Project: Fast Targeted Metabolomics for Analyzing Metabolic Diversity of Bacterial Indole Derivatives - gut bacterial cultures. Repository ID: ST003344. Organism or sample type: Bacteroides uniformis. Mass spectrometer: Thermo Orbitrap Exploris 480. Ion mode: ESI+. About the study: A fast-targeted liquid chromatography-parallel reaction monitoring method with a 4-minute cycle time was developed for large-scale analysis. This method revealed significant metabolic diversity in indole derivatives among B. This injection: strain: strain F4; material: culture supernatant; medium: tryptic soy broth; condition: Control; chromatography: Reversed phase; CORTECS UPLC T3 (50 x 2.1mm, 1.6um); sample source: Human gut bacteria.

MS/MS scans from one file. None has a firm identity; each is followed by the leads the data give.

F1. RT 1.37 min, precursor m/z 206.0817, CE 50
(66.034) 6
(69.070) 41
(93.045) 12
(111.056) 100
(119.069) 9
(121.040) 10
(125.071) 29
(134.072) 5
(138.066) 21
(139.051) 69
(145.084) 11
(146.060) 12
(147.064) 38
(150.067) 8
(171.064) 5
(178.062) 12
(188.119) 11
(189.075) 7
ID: Best ion formula, uncertain: C11H12NO3+. This scan alone may not settle the call. Much of the strong signal is not assigned to this ion.

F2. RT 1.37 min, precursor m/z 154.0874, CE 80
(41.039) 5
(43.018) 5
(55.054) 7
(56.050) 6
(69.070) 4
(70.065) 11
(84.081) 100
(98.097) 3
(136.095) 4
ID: C8H12NO2+; most likely C8H11NO2 as [M+H]+. No structure assigned. Confidence 0.77.
Annotated peaks: m/z 41.039 C3H5+; m/z 43.018 C2H3O+; m/z 55.054 C4H7+ loss of C4H5NO2; m/z 56.050 C3H6N+ loss of C5H6O2; m/z 69.070 C5H9+ loss of C3H3NO2; m/z 70.065 C4H8N+ loss of C4H4O2; m/z 84.081 C5H10N+ loss of C3H2O2

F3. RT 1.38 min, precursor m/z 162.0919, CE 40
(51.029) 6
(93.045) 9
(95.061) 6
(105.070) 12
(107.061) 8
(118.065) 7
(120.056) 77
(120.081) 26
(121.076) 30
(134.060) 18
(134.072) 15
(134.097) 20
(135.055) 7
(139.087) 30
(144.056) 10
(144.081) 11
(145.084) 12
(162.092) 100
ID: C10H12NO+; most likely C10H11NO as [M+H]+. No structure assigned.
